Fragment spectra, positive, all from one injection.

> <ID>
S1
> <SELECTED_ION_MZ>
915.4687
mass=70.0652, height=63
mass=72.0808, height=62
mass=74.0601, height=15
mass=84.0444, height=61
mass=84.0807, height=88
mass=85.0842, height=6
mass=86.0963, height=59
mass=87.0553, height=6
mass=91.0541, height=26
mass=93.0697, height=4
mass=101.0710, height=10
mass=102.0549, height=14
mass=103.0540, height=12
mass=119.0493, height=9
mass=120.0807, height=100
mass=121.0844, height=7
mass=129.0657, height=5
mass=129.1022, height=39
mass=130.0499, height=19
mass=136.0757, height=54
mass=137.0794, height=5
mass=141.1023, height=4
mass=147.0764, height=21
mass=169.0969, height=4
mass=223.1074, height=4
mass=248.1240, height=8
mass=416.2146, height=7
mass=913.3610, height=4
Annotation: Small ions: 147.0764 C5H11N2O3+, 136.0757 C8H10NO+, 130.0499 C5H8NO3+, 129.1022 C6H13N2O+, 129.0657 C5H9N2O2+, 120.0807 C8H10N+, 103.0540 C8H7+, 102.0549 C4H8NO2+, 101.0710 C4H9N2O+, 91.0541 C7H7+, 87.0553 C3H7N2O+, 86.0963 C5H12N+, 84.0807 C5H10N+, 84.0444 C4H6NO+, 74.0601 C3H8NO+, 72.0808 C4H10N+, 70.0652 C4H8N+. Often a marker: 136.0757 (tyrosine immonium), 120.0807 (phenylalanine immonium), 91.0541 (benzyl or tropylium); isomers are possible. No formula scored well. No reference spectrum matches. tR 9.5 min.

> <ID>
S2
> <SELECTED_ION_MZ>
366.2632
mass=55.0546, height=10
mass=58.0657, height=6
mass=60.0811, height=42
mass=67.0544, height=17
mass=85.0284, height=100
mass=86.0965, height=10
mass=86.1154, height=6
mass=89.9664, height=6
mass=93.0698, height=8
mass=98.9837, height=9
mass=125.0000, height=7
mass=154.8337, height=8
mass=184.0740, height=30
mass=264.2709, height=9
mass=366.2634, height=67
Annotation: Small ions: 93.0698 C7H9+, 86.0965 C5H12N+, 85.0284 C4H5O2+, 67.0544 C5H7+, 60.0811 C3H10N+, 58.0657 C3H8N+, 55.0546 C4H7+. Often a marker: 85.0284 (the acylcarnitine marker); isomers are possible. No formula scored well. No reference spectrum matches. tR 10.6 min.

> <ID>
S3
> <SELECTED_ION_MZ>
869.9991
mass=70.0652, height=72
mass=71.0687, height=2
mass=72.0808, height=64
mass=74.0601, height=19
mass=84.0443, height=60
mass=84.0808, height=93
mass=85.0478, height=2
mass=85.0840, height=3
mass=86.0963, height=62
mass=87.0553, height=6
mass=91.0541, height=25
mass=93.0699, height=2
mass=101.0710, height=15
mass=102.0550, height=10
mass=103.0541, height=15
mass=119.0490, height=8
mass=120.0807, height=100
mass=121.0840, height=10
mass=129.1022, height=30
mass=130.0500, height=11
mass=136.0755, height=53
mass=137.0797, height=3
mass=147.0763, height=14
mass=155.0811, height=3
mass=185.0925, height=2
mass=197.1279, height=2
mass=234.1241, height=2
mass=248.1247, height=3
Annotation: Small ions: 147.0763 C5H11N2O3+, 136.0755 C8H10NO+, 130.0500 C5H8NO3+, 129.1022 C6H13N2O+, 120.0807 C8H10N+, 103.0541 C8H7+, 102.0550 C4H8NO2+, 101.0710 C4H9N2O+, 91.0541 C7H7+, 87.0553 C3H7N2O+, 86.0963 C5H12N+, 84.0808 C5H10N+, 84.0443 C4H6NO+, 74.0601 C3H8NO+, 72.0808 C4H10N+, 70.0652 C4H8N+. Often a marker: 136.0755 (tyrosine immonium), 120.0807 (phenylalanine immonium), 91.0541 (benzyl or tropylium); isomers are possible. No formula scored well. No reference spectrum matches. tR 9.5 min.

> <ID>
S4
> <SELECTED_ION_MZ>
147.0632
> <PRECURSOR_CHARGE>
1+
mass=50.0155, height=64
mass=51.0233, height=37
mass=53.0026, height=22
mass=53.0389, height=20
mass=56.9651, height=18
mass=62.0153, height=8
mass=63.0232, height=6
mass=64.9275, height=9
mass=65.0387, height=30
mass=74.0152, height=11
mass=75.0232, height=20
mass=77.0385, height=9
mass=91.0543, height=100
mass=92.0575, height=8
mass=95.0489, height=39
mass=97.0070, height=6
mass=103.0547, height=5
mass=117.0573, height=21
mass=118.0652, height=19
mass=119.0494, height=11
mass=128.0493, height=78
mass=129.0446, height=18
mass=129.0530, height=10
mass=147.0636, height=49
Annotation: The ion is C9H8NO+. The selected precursor is its M+1 isotope peak. (p = 0.93). tR 5.5 min.

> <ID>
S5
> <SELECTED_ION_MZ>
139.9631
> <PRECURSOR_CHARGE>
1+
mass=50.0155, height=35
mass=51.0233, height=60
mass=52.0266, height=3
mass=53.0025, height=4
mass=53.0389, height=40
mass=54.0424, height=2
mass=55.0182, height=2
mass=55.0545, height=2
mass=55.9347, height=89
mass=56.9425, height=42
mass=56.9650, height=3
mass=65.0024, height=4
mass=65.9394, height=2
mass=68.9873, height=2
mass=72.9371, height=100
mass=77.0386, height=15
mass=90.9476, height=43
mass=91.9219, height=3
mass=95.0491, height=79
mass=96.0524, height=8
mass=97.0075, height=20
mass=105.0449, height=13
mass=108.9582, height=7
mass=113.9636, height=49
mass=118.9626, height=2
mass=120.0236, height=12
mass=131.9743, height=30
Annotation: No formula scored well. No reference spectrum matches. tR 3.1 min.

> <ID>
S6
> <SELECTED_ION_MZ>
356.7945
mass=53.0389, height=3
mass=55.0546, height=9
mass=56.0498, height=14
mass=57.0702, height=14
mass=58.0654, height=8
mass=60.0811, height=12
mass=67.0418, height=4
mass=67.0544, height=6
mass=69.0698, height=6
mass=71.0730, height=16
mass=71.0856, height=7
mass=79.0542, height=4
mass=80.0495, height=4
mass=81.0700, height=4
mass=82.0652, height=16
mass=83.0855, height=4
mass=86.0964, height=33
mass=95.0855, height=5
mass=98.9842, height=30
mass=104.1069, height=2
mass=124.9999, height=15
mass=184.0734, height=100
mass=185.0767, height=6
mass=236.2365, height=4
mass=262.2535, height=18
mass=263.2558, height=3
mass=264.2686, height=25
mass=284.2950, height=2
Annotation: Small ions: 95.0855 C7H11+, 86.0964 C5H12N+, 82.0652 C5H8N+, 71.0856 C5H11+, 69.0698 C5H9+, 67.0544 C5H7+, 60.0811 C3H10N+, 58.0654 C3H8N+, 57.0702 C4H9+, 56.0498 C3H6N+, 55.0546 C4H7+. No formula scored well. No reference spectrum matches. tR 13.4 min.

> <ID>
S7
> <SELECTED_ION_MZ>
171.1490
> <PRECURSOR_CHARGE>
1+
mass=53.0026, height=10 [C3HO+]
mass=53.0387, height=6 [C4H5+]
mass=55.0546, height=94 [C4H7+]
mass=55.9347, height=12
mass=69.0701, height=8 [C5H9+]
mass=71.9292, height=11
mass=72.0443, height=100 [C3H6NO+ (C6H13N lost)]
mass=83.0856, height=29 [C6H11+ (C3H8N2O lost)]
mass=88.9525, height=11
mass=89.0710, height=61 [C3H9N2O+ (C6H10 lost)]
mass=171.1489, height=60 [C9H19N2O+ precursor]
Annotation: Ion C9H19N2O+, likely [M+H]+ of C9H18N2O; structure open. (p = 0.86). tR 10.9 min.
Possible structures for C9H18N2O [M+H]+ (probability): 3-Cyclohexyl-1,1-dimethylurea, CN(C)C(=O)NC1CCCCC1 (0.45); something else (0.55)

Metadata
Organism or sample type: Homo sapiens
Instrument: Q Exactive
Clinical group: first episode psychosis
Material: plasma
Title: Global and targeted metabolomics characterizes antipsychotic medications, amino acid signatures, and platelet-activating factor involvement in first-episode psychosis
